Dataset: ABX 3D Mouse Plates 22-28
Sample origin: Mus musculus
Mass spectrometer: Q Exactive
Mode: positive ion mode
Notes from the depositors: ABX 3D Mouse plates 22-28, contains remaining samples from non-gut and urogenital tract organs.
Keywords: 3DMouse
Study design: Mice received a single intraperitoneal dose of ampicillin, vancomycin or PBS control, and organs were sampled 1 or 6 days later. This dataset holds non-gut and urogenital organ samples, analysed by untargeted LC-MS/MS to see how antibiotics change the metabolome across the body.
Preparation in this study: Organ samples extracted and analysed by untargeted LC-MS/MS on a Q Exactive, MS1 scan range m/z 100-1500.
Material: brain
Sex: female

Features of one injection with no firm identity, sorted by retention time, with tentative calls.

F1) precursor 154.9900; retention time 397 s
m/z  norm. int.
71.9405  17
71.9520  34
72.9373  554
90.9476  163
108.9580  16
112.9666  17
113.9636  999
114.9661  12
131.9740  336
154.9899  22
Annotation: Reads as inorganic or metal-containing ion. Confidence 0.80.

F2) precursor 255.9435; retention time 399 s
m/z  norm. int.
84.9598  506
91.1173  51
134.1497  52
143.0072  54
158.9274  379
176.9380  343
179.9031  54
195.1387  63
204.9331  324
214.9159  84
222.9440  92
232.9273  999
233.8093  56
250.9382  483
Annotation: Reads as inorganic or metal-containing ion. Confidence 0.80.

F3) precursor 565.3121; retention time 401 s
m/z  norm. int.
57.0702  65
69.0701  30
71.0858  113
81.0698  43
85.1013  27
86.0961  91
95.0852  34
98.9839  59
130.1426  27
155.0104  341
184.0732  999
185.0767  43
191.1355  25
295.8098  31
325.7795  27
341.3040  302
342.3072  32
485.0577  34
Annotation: Fragments with one fitting formula: 86.0961 C5H12N+, 71.0858 C5H11+, 57.0702 C4H9+. Formula: undetermined. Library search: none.

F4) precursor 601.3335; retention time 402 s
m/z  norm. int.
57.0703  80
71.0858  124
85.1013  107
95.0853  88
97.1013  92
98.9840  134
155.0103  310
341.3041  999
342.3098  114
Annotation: Likely the lipid LPI 18:0 (C27H53O12P, [M+H]+). Confidence 0.72.
Annotated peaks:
  57.0703 C4H9+
  71.0858 C5H11+
  85.1013 C6H13+
  95.0853 C7H11+
  97.1013 C7H13+
  98.9840 H4O4P+
  155.0103 C3H8O5P+
  341.3041 C21H41O3+

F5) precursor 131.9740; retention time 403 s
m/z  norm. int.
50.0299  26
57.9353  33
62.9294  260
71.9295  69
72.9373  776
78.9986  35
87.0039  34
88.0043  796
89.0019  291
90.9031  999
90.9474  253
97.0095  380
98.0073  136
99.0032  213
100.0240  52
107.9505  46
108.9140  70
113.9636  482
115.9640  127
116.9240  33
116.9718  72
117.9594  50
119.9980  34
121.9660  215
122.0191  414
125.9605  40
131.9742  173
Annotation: Reads as inorganic or metal-containing ion. Confidence 0.80.

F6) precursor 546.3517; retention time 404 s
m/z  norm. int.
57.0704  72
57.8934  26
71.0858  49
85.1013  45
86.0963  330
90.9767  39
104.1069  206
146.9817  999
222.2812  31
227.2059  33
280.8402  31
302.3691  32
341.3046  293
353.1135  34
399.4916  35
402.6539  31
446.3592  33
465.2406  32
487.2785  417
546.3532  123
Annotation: Ion C26H54NNaO7P+, likely [M+Na]+ of C26H54NO7P; structure open. Likely class: Glycerophospholipids. Confidence 0.97.
Annotated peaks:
  57.0704 C4H9+
  71.0858 C5H11+
  85.1013 C6H13+
  86.0963 C5H12N+
  104.1069 C5H14NO+
  146.9817 C2H5NaO4P+
  341.3046 C21H41O3+
  487.2785 C23H45NaO7P+
  546.3532 precursor

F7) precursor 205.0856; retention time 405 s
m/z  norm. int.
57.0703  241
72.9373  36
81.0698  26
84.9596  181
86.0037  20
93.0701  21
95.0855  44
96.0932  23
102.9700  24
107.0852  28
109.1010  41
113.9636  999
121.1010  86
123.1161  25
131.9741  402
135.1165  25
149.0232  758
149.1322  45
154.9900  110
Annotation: Ion formula C12H13O3+; adduct and structure open. Much of the strong signal is not assigned to this ion.

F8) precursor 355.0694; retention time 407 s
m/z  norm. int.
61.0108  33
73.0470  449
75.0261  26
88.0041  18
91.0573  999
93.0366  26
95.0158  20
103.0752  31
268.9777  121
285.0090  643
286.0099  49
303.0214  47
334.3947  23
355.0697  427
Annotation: Reads as siloxane background ion. Confidence 0.95.

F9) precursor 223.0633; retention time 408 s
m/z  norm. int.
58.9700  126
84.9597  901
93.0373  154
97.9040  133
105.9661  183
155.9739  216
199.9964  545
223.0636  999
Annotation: Reads as inorganic or metal-containing ion. This scan alone may not settle the call. Confidence 0.78.

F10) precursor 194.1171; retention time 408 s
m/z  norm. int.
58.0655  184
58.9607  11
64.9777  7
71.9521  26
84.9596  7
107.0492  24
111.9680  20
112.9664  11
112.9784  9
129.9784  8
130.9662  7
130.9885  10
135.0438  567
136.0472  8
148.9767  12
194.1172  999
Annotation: [M]+ of C11H16NO2; best candidate, uncertain: (4-carboxyphenyl)methyl-trimethylazanium, C[N+](C)(C)Cc1ccc(C(=O)O)cc1. Confidence 0.58.
Annotated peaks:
  58.0655 C3H8N+
  107.0492 C7H7O+
  135.0438 C8H7O2+
  194.1172 precursor
Chance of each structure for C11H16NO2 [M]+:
  (4-carboxyphenyl)methyl-trimethylazanium, C[N+](C)(C)Cc1ccc(C(=O)O)cc1, p=0.58
  (3-carboxyphenyl)methyl-trimethylazanium, C[N+](C)(C)Cc1cccc(C(=O)O)c1, p=0.06
  other, p=0.36

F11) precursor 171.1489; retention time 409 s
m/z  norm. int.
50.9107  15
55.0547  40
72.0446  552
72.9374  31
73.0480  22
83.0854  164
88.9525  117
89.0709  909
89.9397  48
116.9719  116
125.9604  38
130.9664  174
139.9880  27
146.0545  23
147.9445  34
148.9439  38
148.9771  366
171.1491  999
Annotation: [M+H]+ of C9H18N2O; best candidate, uncertain: 3-Cyclohexyl-1,1-dimethylurea, CN(C)C(=O)NC1CCCCC1. Confidence 0.57.
Annotated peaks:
  55.0547 C4H7+
  72.0446 C3H6NO+
  83.0854 C6H11+
  89.0709 C3H9N2O+
  171.1491 precursor
Chance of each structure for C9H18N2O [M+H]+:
  3-Cyclohexyl-1,1-dimethylurea, CN(C)C(=O)NC1CCCCC1, p=0.57
  other, p=0.43

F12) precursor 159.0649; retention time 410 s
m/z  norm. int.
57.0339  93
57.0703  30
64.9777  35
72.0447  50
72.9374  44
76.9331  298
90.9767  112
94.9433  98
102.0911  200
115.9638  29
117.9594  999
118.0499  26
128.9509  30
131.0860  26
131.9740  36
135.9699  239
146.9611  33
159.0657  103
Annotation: Ion formula probably C7H11O4+. This scan alone may not settle the call. Much of the strong signal is not assigned to this ion.

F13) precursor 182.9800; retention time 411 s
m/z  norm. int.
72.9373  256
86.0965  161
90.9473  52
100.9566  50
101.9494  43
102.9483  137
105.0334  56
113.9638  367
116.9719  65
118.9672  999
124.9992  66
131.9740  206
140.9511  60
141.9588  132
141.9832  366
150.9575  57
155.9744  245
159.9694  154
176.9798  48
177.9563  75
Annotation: Reads as inorganic or metal-containing ion. Confidence 0.80.

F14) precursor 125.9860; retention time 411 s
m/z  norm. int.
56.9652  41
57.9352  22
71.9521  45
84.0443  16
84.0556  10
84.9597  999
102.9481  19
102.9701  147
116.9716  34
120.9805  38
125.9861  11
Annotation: Likely calcium adduct ion: CaC3H4NO2+. Confidence 0.65.

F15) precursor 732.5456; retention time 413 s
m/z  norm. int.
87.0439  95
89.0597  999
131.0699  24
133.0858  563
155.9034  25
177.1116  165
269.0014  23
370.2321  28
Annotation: [M+NH4]+ of C36H74O13; a weak lead is CCCCCCCCCCCCOCCOCCOCCOCCOCCOCCOCCOCCOCCOCCOCCOCCO or something close to it. Confidence 0.52.
Annotated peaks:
  87.0439 C4H7O2+
  89.0597 C4H9O2+
  133.0858 C6H13O3+
  177.1116 C8H17O4+
Chance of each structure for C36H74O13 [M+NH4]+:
  CCCCCCCCCCCCOCCOCCOCCOCCOCCOCCOCCOCCOCCOCCOCCOCCO, p=0.52
  other, p=0.48

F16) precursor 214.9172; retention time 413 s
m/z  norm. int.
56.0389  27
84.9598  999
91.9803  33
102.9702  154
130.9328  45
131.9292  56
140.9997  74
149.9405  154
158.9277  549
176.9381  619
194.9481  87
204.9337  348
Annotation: Reads as inorganic or metal-containing ion. Confidence 0.80.

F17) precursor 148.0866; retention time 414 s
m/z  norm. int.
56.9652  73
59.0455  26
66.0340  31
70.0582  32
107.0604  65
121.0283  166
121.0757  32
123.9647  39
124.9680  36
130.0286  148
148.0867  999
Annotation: Ion formula probably C8H10N3+.

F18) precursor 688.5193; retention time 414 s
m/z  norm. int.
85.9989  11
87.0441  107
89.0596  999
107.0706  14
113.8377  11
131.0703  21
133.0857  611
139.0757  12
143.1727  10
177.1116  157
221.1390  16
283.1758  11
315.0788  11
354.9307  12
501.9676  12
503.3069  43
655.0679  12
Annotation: Ion C34H74NO12+, likely [M+NH4]+ of C34H70O12; structure open. Likely class: Organooxygen compounds. Confidence 0.88.
Annotated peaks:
  87.0441 C4H7O2+
  89.0596 C4H9O2+
  133.0857 C6H13O3+
  177.1116 C8H17O4+
  503.3069 C22H47O12+
Chance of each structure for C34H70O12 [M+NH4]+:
  CCCCCCCCCCCCOCCOCCOCCOCCOCCOCCOCCOCCOCCOCCOCCO, p=0.36
  CCCCCCCCCCC(C)OCCOCCOCCOCCOCCOCCOCCOCCOCCOCCOCCO (in silico), p=0.04
  other, p=0.60

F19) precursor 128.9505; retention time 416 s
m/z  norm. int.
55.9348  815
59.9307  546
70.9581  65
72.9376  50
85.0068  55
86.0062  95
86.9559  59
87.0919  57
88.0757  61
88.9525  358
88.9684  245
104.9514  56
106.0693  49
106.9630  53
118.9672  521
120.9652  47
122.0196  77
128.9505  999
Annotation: Reads as inorganic or metal-containing ion. Confidence 0.80.
